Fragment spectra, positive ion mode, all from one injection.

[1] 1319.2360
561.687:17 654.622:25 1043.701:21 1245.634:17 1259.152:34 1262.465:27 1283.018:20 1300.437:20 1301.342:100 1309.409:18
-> Ion formula probably C90H160NO4+. This ion alone may not settle the call. It comes off at 1767 s.

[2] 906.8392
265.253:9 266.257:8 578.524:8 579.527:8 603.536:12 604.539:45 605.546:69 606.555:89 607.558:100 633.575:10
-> Ion formula probably C57H110NO6+. The selected precursor is its M+2 isotope peak. It comes off at 1724 s.

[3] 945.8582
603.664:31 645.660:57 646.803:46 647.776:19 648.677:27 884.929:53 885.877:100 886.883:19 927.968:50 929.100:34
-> Ion formula probably C59H113N2O6+. This ion alone may not settle the call. It comes off at 1730 s.

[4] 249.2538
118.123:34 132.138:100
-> Low-mass fragments fit 132.138 C7H18NO+, 118.123 C6H16NO+. It comes off at 1791 s.

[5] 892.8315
577.626:9[C40H81O+] 591.742:88 593.613:100 605.650:79 619.645:14 875.890:10
-> Ion formula probably C56H110NO6+. It comes off at 1739 s.

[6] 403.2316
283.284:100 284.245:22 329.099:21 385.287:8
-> Ion formula probably C20H35O8+. This scan alone may not settle the call. Some main peaks are unassigned, so the spectrum may be mixed. It comes off at 1794 s.

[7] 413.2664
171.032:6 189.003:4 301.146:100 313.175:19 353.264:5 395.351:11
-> Ion formula probably C24H38NaO4+. This scan alone may not settle the call. It comes off at 1744 s.

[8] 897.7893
591.626:11 593.625:10[C40H81O2+] 599.575:21 601.579:13[C37H77O5+] 605.614:8 613.592:100 614.611:13 615.572:81[C41H75O3+] 627.591:77[C39H79O5+] 641.609:40[C40H81O5+]
-> Ion C56H106NaO6+, likely [M+Na]+ of C56H106O6; structure open. This scan alone may not settle the call. It comes off at 1751 s.

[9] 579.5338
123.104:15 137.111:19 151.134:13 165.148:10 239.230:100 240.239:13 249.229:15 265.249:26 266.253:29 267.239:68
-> The ion is C37H71O4+. This scan alone may not settle the call. It comes off at 1729 s.

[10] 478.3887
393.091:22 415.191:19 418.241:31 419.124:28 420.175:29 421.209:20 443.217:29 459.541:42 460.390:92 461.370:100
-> Ion formula probably C29H52NO4+. Some main peaks are unassigned, so the spectrum may be mixed. It comes off at 1749 s.

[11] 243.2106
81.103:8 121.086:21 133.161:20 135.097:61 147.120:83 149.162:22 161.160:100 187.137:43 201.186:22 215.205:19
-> The ion is C18H27+. This scan alone may not settle the call. Some main peaks are unassigned, so the spectrum may be mixed. It comes off at 1762 s.

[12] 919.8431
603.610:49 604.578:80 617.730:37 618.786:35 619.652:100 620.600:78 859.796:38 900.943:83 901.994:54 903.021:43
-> Ion formula probably C57H111N2O6+. This ion alone may not settle the call. It comes off at 1728 s.

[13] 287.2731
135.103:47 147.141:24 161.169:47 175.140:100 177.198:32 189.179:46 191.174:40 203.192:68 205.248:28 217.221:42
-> The ion is C21H35+. This scan alone may not settle the call. Some main peaks are unassigned, so the spectrum may be mixed. It comes off at 1763 s.

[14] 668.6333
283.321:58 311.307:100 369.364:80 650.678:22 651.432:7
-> The ion is C45H82NO2+. This scan alone may not settle the call. It comes off at 1765 s.

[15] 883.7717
577.628:10[C40H81O+] 579.654:10 599.645:92 600.766:9 601.628:80 602.613:6 605.673:11 627.640:100[C42H84NaO+] 628.627:6
-> Ion C55H104NaO6+, likely [M+Na]+ of C55H104O6; structure open. Likely class: Glycerolipids. This scan alone may not settle the call. It comes off at 1734 s.

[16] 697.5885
147.117:5[C11H15+] 161.133:5[C12H17+] 329.246:100[C20H34NaO2+] 330.249:16 369.352:12[C27H45+] 697.590:69[C47H78NaO2+ (precursor)]
-> Ion C47H78NaO2+, likely [M+Na]+ of C47H78O2; structure open. It comes off at 1721 s.

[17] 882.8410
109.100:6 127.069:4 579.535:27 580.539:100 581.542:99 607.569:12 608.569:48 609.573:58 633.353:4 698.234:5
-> The ion is C55H110NO6+. The selected precursor is its M+2 isotope peak. It comes off at 1773 s.

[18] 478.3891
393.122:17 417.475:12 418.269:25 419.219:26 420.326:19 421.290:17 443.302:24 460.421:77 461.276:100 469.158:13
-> Ion formula probably C29H52NO4+. Some main peaks are unassigned, so the spectrum may be mixed. It comes off at 1800 s.

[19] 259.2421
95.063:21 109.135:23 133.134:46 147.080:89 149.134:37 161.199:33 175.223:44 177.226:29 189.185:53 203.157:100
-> The ion is C19H31+. This scan alone may not settle the call. Some main peaks are unassigned, so the spectrum may be mixed. It comes off at 1764 s.

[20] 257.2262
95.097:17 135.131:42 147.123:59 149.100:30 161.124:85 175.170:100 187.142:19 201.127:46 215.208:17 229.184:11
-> The ion is C19H29+. This scan alone may not settle the call. Some main peaks are unassigned, so the spectrum may be mixed. It comes off at 1763 s.

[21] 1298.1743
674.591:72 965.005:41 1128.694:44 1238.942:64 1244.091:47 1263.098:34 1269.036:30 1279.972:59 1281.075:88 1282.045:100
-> Ion formula probably C90H153O4+. This ion alone may not settle the call. It comes off at 1768 s.

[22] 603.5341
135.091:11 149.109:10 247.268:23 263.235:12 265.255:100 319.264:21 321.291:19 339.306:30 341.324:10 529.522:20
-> Ion formula probably C39H71O4+. It comes off at 1732 s.

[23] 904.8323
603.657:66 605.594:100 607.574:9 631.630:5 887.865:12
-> Ion formula probably C57H110NO6+. It comes off at 1731 s.

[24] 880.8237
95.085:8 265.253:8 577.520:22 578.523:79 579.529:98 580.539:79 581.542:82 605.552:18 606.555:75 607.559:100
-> The ion is C55H108NO6+. The selected precursor is its M+2 isotope peak. It comes off at 1733 s.

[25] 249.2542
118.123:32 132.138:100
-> Low-mass fragments fit 132.138 C7H18NO+, 118.123 C6H16NO+. It comes off at 1752 s.

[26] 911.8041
605.553:22[C39H73O4+] 606.557:9 607.567:12[C39H75O4+] 608.572:5 627.534:23[C39H72NaO4+] 628.538:10 629.549:12 630.554:4 655.566:2[C41H76NaO4+] 911.808:100[C57H108NaO6+ (precursor)]
-> Ion C57H108NaO6+, likely [M+Na]+ of C57H108O6; structure open. Likely class: Glycerolipids. It comes off at 1768 s.

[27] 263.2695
104.992:6 132.138:100[C7H18NO+ loss of C7H17NO]
-> Ion formula probably C14H35N2O2+. It comes off at 1797 s.

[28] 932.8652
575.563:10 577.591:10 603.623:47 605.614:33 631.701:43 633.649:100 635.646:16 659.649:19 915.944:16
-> Ion formula probably C59H114NO6+. It comes off at 1773 s.

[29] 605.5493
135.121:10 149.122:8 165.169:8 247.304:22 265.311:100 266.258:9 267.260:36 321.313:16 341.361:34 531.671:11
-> The ion is C39H73O4+. This scan alone may not settle the call. It comes off at 1736 s.

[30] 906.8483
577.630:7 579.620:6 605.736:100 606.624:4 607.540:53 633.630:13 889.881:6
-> Ion formula probably C57H112NO6+. It comes off at 1767 s.

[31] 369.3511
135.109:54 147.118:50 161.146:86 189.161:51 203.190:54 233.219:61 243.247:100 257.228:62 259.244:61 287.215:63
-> Ion formula probably C27H45+. This scan alone may not settle the call. Some main peaks are unassigned, so the spectrum may be mixed. It comes off at 1765 s.

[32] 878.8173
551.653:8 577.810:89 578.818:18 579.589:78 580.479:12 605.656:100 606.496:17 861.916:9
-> Ion formula probably C55H108NO6+. This scan alone may not settle the call. It comes off at 1723 s.

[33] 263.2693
104.992:5 132.139:100[C7H18NO+ loss of C7H17NO]
-> Ion formula probably C14H35N2O2+. It comes off at 1743 s.

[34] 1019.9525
95.085:13[C7H11+] 109.101:10[C8H13+] 135.117:12[C10H15+] 147.117:11[C11H15+] 149.133:9[C11H17+] 161.133:14[C12H17+] 369.352:39[C27H45+] 689.624:8[C48H81O2+] 737.698:14[C54H89+] 1019.952:100[C72H123O2+ (precursor)]
-> [M+H]+ of C72H122O2; a weak lead is CC(C)CCCC(C)C1CCC2C3CC=C4CC(CCCCCCCCC=CCCCCCCCC(=O)OC5CCC6(C)C(=CCC7C6CCC6(C)C(C(C)CCCC(C)C)CCC76)C5)CCC4(C)C3CCC12C or something close to it. Likely class: Steroids and steroid derivatives. It comes off at 1760 s.
Candidates for C72H122O2 [M+H]+, with the chance of each: CC(C)CCCC(C)C1CCC2C3CC=C4CC(CCCCCCCCC=CCCCCCCCC(=O)OC5CCC6(C)C(=CCC7C6CCC6(C)C(C(C)CCCC(C)C)CCC76)C5)CCC4(C)C3CCC12C (40%) | something else (60%)

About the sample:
Source: Homo sapiens
Instrument: LTQ Velos ETD
Study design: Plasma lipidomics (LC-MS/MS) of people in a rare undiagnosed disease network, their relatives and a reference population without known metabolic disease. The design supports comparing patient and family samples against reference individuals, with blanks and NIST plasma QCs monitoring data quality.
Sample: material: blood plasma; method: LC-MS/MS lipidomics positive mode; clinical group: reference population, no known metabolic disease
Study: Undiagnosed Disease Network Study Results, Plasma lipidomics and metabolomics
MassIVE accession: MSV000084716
